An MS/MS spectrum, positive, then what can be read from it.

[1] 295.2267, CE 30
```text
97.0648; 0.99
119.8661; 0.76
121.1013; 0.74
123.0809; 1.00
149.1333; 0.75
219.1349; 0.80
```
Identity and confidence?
Ion formula probably C18H31O3+. (p = 0.85) The spectrum may be mixed. Eluted at 159 s.
Peak formulas, by exact mass: 97.0648: C6H9O+ (loss of C12H22O2); 121.1013: C9H13+ (loss of C9H18O3); 123.0809: C8H11O+ (loss of C10H20O2)
Ranked candidates for C18H30O3 [M+H]+: CCOC1OC2(OC)CCC3=CCCC(C)C3(C)C2C1C (16%); something else (84%)

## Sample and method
Instrument: Thermo Orbitrap ID-X Tribrid
Run type: pooled QC
Method: positive mode lipidomics, C18
This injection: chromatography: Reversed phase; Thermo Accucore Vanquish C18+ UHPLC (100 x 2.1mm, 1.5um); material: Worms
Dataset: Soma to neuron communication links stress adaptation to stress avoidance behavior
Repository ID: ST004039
